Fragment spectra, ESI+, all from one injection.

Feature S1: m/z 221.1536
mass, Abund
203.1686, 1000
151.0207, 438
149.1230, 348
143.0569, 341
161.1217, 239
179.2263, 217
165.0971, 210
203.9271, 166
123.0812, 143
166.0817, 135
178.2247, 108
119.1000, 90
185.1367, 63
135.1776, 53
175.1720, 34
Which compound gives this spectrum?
Composition C14H21O2+; not identified further. This scan alone may not settle the call. Much of the strong signal is not assigned to this ion. Retention 12.3 min.

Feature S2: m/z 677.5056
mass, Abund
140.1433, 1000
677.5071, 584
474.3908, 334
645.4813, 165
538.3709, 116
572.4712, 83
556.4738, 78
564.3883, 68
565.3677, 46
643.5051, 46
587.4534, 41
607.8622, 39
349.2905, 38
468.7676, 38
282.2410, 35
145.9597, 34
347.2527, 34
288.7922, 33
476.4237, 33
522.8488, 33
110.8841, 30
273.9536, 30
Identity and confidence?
Mass differences fit CH4O to 645.4813. By mass alone: 140.1433 C9H18N+. Formula candidates: C37H70N2NaO7+ (score 0.09, explains 64%). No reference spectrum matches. Retention 12.4 min.

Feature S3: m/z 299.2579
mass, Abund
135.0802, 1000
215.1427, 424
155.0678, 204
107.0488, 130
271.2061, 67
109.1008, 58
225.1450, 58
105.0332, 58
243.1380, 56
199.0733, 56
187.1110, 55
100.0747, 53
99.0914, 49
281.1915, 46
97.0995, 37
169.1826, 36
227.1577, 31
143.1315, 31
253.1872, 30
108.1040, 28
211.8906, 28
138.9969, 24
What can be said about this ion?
By mass alone: 109.1008 C8H13+. Formula: undetermined. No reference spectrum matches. Retention 12.4 min.

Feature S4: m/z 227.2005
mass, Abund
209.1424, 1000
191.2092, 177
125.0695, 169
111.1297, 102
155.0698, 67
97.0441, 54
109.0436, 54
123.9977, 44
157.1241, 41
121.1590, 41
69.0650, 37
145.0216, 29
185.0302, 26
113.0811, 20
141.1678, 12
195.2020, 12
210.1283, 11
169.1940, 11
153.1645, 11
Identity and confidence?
Composition C14H27O2+; not identified further. This scan alone may not settle the call. Much of the strong signal is not assigned to this ion. Retention 12.5 min.

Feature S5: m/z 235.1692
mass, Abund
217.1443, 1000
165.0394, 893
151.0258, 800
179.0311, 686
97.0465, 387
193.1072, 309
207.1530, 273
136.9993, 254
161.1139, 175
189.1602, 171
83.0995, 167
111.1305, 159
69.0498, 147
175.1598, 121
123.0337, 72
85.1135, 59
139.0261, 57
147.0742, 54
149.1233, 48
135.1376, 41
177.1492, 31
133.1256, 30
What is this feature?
Composition C15H23O2+; not identified further. This scan alone may not settle the call. Much of the strong signal is not assigned to this ion. Retention 12.6 min.

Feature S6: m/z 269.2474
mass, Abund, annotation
109.1009, 1000, C8H13+
147.0803, 925, 
123.1167, 740, C9H15+
269.2474, 687, precursor
128.9534, 651, 
137.1324, 532, C10H17+
251.1988, 486, 
127.1116, 386, C8H15O+
191.1057, 381, 
95.0851, 380, C7H11+
91.0536, 370, C7H7+
191.1794, 362, C14H23+ (C3H10O2 lost)
213.1275, 362, 
149.1322, 361, 
119.0855, 352, C9H11+
233.2261, 338, C17H29+ (2 H2O lost)
149.0596, 318, 
151.1477, 279, C11H19+
135.1171, 272, C10H15+
121.1006, 255, C9H13+
163.1477, 242, 
111.1167, 234, C8H15+
What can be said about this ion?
Likely formula C17H32O2 ([M+H]+, ion C17H33O2+). (p = 0.83). Retention 12.7 min.

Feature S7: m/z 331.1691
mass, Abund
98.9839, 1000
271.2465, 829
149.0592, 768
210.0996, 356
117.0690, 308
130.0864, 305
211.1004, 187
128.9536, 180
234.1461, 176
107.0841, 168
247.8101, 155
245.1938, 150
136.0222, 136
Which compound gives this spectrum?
By mass alone: 130.0864 C6H12NO2+, 117.0690 C9H9+. Formula: undetermined. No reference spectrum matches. Retention 12.7 min.

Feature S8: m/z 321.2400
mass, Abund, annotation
321.2391, 1000, precursor
119.0853, 418, C9H11+
105.0696, 277, C8H9+
139.0753, 57, C8H11O2+
149.0594, 50, 
171.1161, 37, 
157.1010, 30, 
303.2306, 29, 
233.1326, 29, 
225.1257, 26, 
123.1161, 22, C9H15+
91.0540, 20, C7H7+
203.1074, 18, 
139.1112, 17, C9H15O+
275.1816, 16, 
121.1012, 16, 
156.1378, 15, 
185.0953, 14, 
197.1330, 14, 
165.0933, 14, 
137.1289, 13, 
171.8047, 13, 
What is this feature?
Ion formula probably C18H34NaO3+. (p = 0.51). Retention 12.8 min.

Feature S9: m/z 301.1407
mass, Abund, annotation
301.1405, 1000, precursor
245.0781, 48, C12H14NaO4+ (C4H8 lost)
240.2319, 26, 
149.0602, 23, C9H9O2+
187.1116, 14, C13H15O+
283.2031, 12, 
213.1303, 6, 
255.1669, 6, 
130.9211, 5, 
Identity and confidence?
Ion formula probably C16H22NaO4+. (p = 0.65). Retention 12.9 min.

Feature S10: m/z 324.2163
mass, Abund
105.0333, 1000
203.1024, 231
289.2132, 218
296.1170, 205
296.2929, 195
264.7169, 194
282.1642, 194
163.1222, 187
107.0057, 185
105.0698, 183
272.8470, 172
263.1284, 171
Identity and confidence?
Composition C18H30NO4+; not identified further. Retention 13.0 min.

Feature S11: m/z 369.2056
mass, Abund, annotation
337.1219, 1000, 
191.1065, 466, C12H15O2+
149.0595, 235, C9H9O2+
247.1324, 208, C15H19O3+
91.0538, 164, C7H7+
219.1380, 151, C14H19O2+
231.0800, 102, 
327.0774, 99, 
205.1222, 84, C13H17O2+
259.0753, 76, 
177.0909, 38, 
105.0338, 26, 
313.1797, 25, 
149.0960, 25, 
351.1952, 25, 
326.7780, 20, 
247.0727, 19, 
317.9465, 19, 
339.8369, 19, 
298.0372, 18, 
119.0482, 17, 
140.8488, 16, 
Best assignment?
Ion formula probably C23H29O4+. (p = 0.59). Retention 13.0 min.

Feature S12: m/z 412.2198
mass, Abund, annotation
355.1498, 1000, C17H22N3NaO4+•
356.1574, 510, C17H23N3NaO4+ (C4H8 lost)
412.2198, 198, precursor
313.1519, 171, C16H22N2NaO3+ (C5H9NO lost)
298.0792, 53, C13H13N3NaO4+
257.0897, 47, C12H14N2NaO3+
271.0926, 29, 
328.1631, 21, 
369.2133, 17, 
407.0194, 11, 
What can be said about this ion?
Ion formula probably C21H31N3NaO4+. This ion alone may not settle the call. (p = 0.83). Retention 13.0 min.

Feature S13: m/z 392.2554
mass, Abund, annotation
308.1869, 1000, C20H24N2O+•
307.1839, 619, 
374.2441, 232, C21H32N3O3+ (H2O lost)
306.1812, 217, C16H24N3O3+ (C5H10O lost)
381.8374, 34, 
193.1924, 30, 
163.1387, 29, 
309.1700, 29, 
210.0162, 28, 
227.2450, 27, 
145.1844, 25, 
299.9968, 23, 
92.8893, 23, 
151.0720, 22, 
What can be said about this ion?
Ion formula probably C21H34N3O4+. This scan alone may not settle the call. (p = 0.64). Retention 13.2 min.

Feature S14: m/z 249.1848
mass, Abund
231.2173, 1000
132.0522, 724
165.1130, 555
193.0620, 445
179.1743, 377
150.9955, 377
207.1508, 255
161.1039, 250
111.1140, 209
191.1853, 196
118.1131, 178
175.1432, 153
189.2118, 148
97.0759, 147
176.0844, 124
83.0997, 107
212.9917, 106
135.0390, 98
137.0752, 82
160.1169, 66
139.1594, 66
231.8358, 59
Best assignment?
Composition C16H25O2+; not identified further. This scan alone may not settle the call. Much of the strong signal is not assigned to this ion. Retention 13.4 min.

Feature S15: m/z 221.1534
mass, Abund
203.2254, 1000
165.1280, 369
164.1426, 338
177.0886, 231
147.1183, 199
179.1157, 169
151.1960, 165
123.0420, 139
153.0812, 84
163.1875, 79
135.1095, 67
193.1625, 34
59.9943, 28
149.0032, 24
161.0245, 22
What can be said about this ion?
Composition C14H21O2+; not identified further. This scan alone may not settle the call. Much of the strong signal is not assigned to this ion. Retention 13.4 min.

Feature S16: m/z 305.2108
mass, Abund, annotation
305.2102, 1000, precursor
212.2371, 407, 
183.1380, 318, C11H19O2+
155.1428, 294, C10H19O+
91.0538, 215, C7H7+
165.0914, 211, C10H13O2+
287.1996, 184, C19H27O2+ (H2O lost)
191.1062, 179, C12H15O2+
177.0909, 171, C11H13O2+
141.1274, 158, C9H17O+
149.0598, 143, C9H9O2+
215.1429, 136, C15H19O+ (C4H10O2 lost)
272.2135, 132, 
256.2634, 105, 
123.1169, 104, C9H15+
245.1910, 88, 
217.1593, 76, C15H21O+ (C4H8O2 lost)
165.1289, 70, 
122.0811, 65, 
137.1323, 65, C10H17+
213.2395, 57, 
164.9198, 46, 
Identity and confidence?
Likely formula C19H28O3 ([M+H]+, ion C19H29O3+). (p = 0.95). Retention 13.5 min.

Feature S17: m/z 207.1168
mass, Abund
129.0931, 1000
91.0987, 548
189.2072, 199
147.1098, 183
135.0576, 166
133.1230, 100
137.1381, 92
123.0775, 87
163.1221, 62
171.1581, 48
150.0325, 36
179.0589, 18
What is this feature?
Composition C16H15+; not identified further. This scan alone may not settle the call. Much of the strong signal is not assigned to this ion. Retention 13.9 min.

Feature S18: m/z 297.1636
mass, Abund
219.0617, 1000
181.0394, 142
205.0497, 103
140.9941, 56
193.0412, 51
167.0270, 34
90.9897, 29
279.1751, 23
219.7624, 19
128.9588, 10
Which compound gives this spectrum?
Composition C23H21+; not identified further. This scan alone may not settle the call. Much of the strong signal is not assigned to this ion. Retention 14.1 min.

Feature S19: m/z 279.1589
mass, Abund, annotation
149.0233, 1000, C8H5O3+
261.2211, 265, 
95.0859, 170, C7H11+
135.1166, 127, C10H15+
121.1011, 126, C9H13+
221.1858, 110, 
109.1007, 109, C8H13+
123.1173, 104, C9H15+
262.0188, 87, 
105.0329, 84, C7H5O+
225.9447, 81, 
152.8677, 81, 
140.8657, 68, 
150.1722, 67, 
What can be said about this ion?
Likely formula C16H22O4 ([M+H]+, ion C16H23O4+). (p = 0.90). Retention 14.2 min.
Chance of each structure for C16H22O4 [M+H]+: Dibutyl phthalate, CCCCOC(=O)c1ccccc1C(=O)OCCCC, p=30%; Diisobutyl phthalate, CC(C)COC(=O)c1ccccc1C(=O)OCC(C)C, p=7%; MEHP, CCCCC(CC)COC(=O)c1ccccc1C(=O)O, p=5%; other, p=58%

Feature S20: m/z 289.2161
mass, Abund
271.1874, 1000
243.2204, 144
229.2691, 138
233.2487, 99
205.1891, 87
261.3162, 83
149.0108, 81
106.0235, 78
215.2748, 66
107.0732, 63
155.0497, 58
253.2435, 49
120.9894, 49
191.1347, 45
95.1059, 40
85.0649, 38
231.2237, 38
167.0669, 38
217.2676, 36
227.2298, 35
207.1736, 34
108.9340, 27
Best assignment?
Composition C19H29O2+; not identified further. This scan alone may not settle the call. Much of the strong signal is not assigned to this ion. Retention 14.4 min.

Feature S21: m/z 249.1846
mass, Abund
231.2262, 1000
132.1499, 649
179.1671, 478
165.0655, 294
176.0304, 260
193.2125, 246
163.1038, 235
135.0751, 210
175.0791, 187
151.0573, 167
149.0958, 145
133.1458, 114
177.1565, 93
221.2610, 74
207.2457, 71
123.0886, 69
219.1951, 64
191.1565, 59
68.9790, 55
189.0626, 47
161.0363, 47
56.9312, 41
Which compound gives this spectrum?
Composition C16H25O2+; not identified further. This scan alone may not settle the call. Much of the strong signal is not assigned to this ion. Retention 14.5 min.

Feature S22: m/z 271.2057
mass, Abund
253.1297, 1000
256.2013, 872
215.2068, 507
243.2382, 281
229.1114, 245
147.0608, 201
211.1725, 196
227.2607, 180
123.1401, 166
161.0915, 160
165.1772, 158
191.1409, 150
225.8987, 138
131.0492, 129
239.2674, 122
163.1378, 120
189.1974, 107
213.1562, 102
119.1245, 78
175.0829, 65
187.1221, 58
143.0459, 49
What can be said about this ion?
Composition C19H27O+; not identified further. This scan alone may not settle the call. Much of the strong signal is not assigned to this ion. Retention 14.5 min.

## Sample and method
Organism or sample type: Homo sapiens
Instrument: LTQ Orbitrap Velos
Material: primary lung fibroblasts
Method: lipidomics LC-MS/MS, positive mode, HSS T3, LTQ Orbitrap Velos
Time: 12 h
Treatment: icMERS-CoV infection
Title: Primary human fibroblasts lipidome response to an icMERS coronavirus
